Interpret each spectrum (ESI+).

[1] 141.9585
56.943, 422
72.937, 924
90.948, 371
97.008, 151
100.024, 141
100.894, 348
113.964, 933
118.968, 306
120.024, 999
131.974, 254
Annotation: Reads as inorganic or metal-containing ion. (p = 0.80). RT 0.5 min.

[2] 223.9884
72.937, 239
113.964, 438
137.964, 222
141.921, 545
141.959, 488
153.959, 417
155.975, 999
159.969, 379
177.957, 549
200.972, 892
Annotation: Reads as inorganic or metal-containing ion. (p = 0.65). RT 0.6 min.

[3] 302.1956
84.081, 50 "C5H10N+"
84.960, 124
127.039, 60 "C6H7O3+"
145.050, 261 "C6H9O4+"
159.065, 115 "C7H11O4+"
162.076, 251 "C6H12NO4+"
189.087, 129
202.107, 999 "C9H16NO4+"
222.043, 113
302.196, 919 "C15H28NO5+ precursor"
Annotation: Tentatively CC1(C)CC(O)CC(C)(C)N1CCOC(=O)CCC(=O)O (C15H27NO5, [M+H]+). (p = 0.70). RT 0.5 min.
Structure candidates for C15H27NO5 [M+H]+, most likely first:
  CC1(C)CC(O)CC(C)(C)N1CCOC(=O)CCC(=O)O: 0.70
  other: 0.30

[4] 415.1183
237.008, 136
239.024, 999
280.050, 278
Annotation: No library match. No confident formula. RT 0.4 min.

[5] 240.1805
89.060, 636 "C4H9O2+"
107.070, 51 "C4H11O3+ from *OCCOCCO"
133.086, 354
136.904, 75
151.097, 59 "C6H15O4+ from *OCCOCCOCCO"
177.112, 77 "C8H17O4+"
181.047, 108
195.123, 999 "C8H19O5+"
216.915, 46
Annotation: [M+NH4]+ of C10H22O5, probably 3,6,9,12-Tetraoxatetradecan-1-ol, CCOCCOCCOCCOCCO. (p = 0.72). RT 0.5 min.
Structure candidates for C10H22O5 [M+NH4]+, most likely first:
  3,6,9,12-Tetraoxatetradecan-1-ol, CCOCCOCCOCCOCCO: 0.72
  other: 0.28

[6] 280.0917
72.081, 114 "C4H10N+"
86.097, 168 "C5H12N+"
104.107, 753 "C5H14NO+ choline"
114.091, 130 "C6H12NO+"
118.086, 137 "C5H12NO2+"
160.097, 104 "C7H14NO3+"
174.969, 174
221.019, 999 "C5H11NaO6P+ from *CCOP(=O)([O-])OCC(O)CO"
234.981, 101
280.091, 392 "C8H20NNaO6P+ precursor"
Annotation: [M+Na]+ of C8H20NO6P, probably Glycero-3-phosphocholine, C[N+](C)(C)CCOP(=O)([O-])OCC(O)CO. (p = 0.81). RT 0.3 min.
Structure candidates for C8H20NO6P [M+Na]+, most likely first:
  Glycero-3-phosphocholine, C[N+](C)(C)CCOP(=O)([O-])OCC(O)CO: 0.81
  beta-glycerylphosphocholine, C[N+](C)(C)CCOP(=O)([O-])OC(CO)CO: 0.03
  other: 0.16

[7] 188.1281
56.965, 175
84.081, 162 "C5H10N+"
84.960, 255
100.991, 243
114.091, 847 "C6H12NO+"
130.050, 156 "C5H8NO3+"
130.086, 145 "C6H12NO2+"
142.123, 312 "C8H16NO+"
170.118, 142 "C9H16NO2+"
188.128, 999 "C9H18NO3+ precursor"
Annotation: Ion C9H18NO3+, likely [M+H]+ of C9H17NO3; structure open. (p = 0.90). RT 0.4 min.

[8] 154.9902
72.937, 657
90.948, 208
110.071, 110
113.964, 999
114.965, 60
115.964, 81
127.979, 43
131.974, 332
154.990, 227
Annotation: Reads as inorganic or metal-containing ion. (p = 0.80). RT 0.5 min.

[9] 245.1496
84.081, 50 "C5H10N+"
86.060, 116 "C4H8NO+"
86.097, 528 "C5H12N+"
132.066, 999 "C5H10NO3+"
136.953, 50
181.097, 63 "C9H13N2O2+"
205.016, 41
245.149, 85 "C11H21N2O4+ precursor"
Annotation: Tentatively CC(C)CC(N)C(=O)N1CC(O)CC1C(=O)O or a related isomer (C11H20N2O4, [M+H]+). (p = 0.69). RT 0.4 min.
Structure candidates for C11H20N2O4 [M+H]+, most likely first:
  CC(C)CC(N)C(=O)N1CC(O)CC1C(=O)O: 0.69
  isoleucyl-hydroxyproline, CCC(C)C(N)C(=O)N1CC(O)CC1C(=O)O: 0.13
  other: 0.18

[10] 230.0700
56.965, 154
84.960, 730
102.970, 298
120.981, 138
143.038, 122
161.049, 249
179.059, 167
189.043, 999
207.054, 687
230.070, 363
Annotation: Probably not a sample metabolite as such: calcium adduct ion, CaC8H16NO4+. (p = 0.73). RT 0.4 min.

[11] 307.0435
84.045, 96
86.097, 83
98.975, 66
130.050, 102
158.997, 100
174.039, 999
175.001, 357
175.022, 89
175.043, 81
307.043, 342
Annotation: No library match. Ranked ion formulas (unconfirmed): C8H12N4O7P+ 0.34. Losses from the precursor: C5H8O4 to 175.001. Low-mass fragments fit 130.050 C5H8NO3+, 86.097 C5H12N+, 84.045 C4H6NO+. RT 0.4 min.

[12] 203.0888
60.081, 54
85.028, 230 "C4H5O2+"
139.982, 65
144.102, 95
158.060, 71
158.118, 58
171.063, 999 "C6H12NaO4+"
176.071, 105
186.057, 49
203.090, 309 "C7H16NaO5+ precursor"
Annotation: Tentative composition C7H16NaO5+. (p = 0.69). RT 0.5 min.

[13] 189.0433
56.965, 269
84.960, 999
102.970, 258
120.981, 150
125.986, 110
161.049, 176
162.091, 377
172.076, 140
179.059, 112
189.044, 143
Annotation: Probably not a sample metabolite as such: calcium adduct ion, CaC7H12NONa+. (p = 0.69). RT 0.4 min.

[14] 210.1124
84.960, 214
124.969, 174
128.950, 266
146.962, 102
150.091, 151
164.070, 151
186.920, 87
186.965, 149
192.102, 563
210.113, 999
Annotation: Ion formula C11H16NO3+; adduct and structure open. RT 0.4 min.

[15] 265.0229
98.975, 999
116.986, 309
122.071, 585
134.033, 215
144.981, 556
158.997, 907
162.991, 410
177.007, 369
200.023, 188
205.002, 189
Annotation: Probably not a sample metabolite as such: calcium adduct ion, CaC7H13O8+. (p = 0.92). RT 0.3 min.

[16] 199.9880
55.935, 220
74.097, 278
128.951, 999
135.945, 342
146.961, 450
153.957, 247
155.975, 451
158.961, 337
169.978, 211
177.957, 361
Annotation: Reads as inorganic or metal-containing ion. (p = 0.80). RT 0.6 min.

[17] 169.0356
98.035, 36 "C3H4N3O+"
107.960, 37
124.087, 33
126.030, 218 "C4H4N3O2+"
128.951, 77
141.041, 275 "C4H5N4O2+"
146.962, 33
151.048, 40
152.009, 83
169.036, 999 "C5H5N4O3+ precursor"
Annotation: [M+H]+ of C5H4N4O3, probably Uric acid, O=c1[nH]c(=O)c2[nH]c(O)nc2[nH]1. (p = 0.85). RT 0.3 min.
Structure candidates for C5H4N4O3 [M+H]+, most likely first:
  Uric acid, O=c1[nH]c(=O)c2[nH]c(O)nc2[nH]1: 0.85
  2,4-dihydro-1H-pyrazolo[4,3-d]pyrimidine-3,5,7-trione, O=c1[nH]c(=O)c2[nH][nH]c(=O)c2[nH]1: 0.03
  other: 0.12

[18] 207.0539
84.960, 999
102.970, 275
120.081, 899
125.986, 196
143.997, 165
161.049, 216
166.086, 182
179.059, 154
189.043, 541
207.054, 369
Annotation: Probably not a sample metabolite as such: calcium adduct ion, CaC6H15O5+. (p = 0.84). RT 0.5 min.

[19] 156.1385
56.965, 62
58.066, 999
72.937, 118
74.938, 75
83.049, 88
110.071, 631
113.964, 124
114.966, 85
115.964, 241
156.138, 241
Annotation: [M+H]+ of C9H17NO, probably Triacetonamine, CC1(C)CC(=O)CC(C)(C)N1. RT 0.4 min.

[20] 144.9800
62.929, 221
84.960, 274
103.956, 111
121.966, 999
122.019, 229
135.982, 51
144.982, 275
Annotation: Reads as inorganic or metal-containing ion. (p = 0.80). RT 0.5 min.

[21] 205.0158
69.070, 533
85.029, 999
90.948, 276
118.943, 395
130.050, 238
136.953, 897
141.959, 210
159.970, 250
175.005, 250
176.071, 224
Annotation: Probably not a sample metabolite as such: iron adduct ion, FeC6H13O4+. (p = 0.96). RT 0.4 min.

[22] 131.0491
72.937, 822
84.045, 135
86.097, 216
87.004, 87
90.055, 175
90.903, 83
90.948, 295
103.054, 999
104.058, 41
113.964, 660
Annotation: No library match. No confident formula. Losses from the precursor: CO to 103.054. Low-mass fragments fit 103.054 C8H7+. RT 0.5 min.

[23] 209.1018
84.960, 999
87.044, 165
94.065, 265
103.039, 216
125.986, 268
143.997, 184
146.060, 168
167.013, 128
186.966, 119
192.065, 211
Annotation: Ion formula C8H17O6+; adduct and structure open. This scan alone may not settle the call. Some main peaks are unassigned, so the spectrum may be mixed. RT 0.6 min.

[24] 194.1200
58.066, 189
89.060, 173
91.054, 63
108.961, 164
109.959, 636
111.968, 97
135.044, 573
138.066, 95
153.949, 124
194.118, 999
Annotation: Ion C11H16NO2+, likely [M+H]+ of C11H15NO2; structure open. RT 0.6 min.

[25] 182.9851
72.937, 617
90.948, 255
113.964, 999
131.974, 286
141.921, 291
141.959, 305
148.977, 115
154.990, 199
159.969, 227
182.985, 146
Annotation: Reads as inorganic or metal-containing ion. (p = 0.80). RT 0.6 min.

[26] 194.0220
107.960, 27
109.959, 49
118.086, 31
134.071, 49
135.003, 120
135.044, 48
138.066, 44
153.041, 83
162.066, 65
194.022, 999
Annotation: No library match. No confident formula. RT 0.3 min.

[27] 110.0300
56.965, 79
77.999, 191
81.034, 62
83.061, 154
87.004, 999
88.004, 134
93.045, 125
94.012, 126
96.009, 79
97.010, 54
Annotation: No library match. No confident formula. RT 0.4 min.

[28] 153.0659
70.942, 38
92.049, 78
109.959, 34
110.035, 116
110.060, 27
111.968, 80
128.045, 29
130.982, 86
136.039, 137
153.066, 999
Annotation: Ion C7H9N2O2+, likely [M+H]+ of C7H8N2O2; structure open. RT 0.4 min.

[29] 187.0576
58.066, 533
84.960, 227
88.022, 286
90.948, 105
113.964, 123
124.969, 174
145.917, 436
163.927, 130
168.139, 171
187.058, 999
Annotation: Tentative composition C6H12NaO5+. The call may need more than this one scan. Some main peaks are unassigned, so the spectrum may be mixed. RT 0.4 min.

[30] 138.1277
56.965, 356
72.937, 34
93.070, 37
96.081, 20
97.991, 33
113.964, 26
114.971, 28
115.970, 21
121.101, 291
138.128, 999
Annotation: Ion formula C9H16N+; adduct and structure open. RT 0.5 min.

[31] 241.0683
84.960, 111
89.060, 319 "C4H9O2+"
120.012, 64
133.086, 77 "C6H13O3+"
136.904, 65
151.984, 73
159.066, 425 "C7H11O4+"
181.047, 816 "C7H10NaO4+"
195.122, 320
241.068, 999 "C9H14NaO6+ precursor"
Annotation: Tentatively triacetin, CC(=O)OCC(COC(C)=O)OC(C)=O (C9H14O6, [M+Na]+). (p = 0.66). RT 0.6 min.
Structure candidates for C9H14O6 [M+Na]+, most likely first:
  triacetin, CC(=O)OCC(COC(C)=O)OC(C)=O: 0.66
  1,1-diacetyloxypropan-2-yl acetate, CC(=O)OC(C)C(OC(C)=O)OC(C)=O: 0.06
  other: 0.28

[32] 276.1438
84.045, 379 "C4H6NO+"
86.097, 129 "C5H12N+"
101.071, 118
130.050, 999 "C5H8NO3+"
147.076, 557
189.007, 107
212.128, 88 "C11H18NO3+"
230.139, 185 "C11H20NO4+"
258.134, 174 "C12H20NO5+"
276.144, 107 "C12H22NO6+ precursor"
Annotation: Ion C12H22NO6+, likely [M+H]+ of C12H21NO6; structure open. This scan alone may not settle the call. (p = 0.70). RT 0.4 min.

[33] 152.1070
70.942, 65
92.900, 69
107.085, 79 "C8H11+"
107.960, 94
111.968, 150
124.112, 999 "C8H14N+"
125.115, 57
152.107, 501 "C9H14NO+ precursor"
Annotation: Ion C9H14NO+, likely [M+H]+ of C9H13NO; structure open. (p = 0.82). RT 0.4 min.

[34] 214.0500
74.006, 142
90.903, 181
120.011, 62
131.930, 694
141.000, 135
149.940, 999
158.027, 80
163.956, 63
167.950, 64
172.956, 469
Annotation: Reads as metal adduct ion. (p = 0.78). RT 0.4 min.

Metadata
Organism or sample type: Mus musculus
Acquired on: Q Exactive
Run details: method: C18 reverse phase, positive mode, Q Exactive; extract: methanol-water (4:1); health: healthy; strain: C57BL/6N; material: serum; treatment: control (no sleep deprivation)
Dataset: ONR Primary - plasma
MassIVE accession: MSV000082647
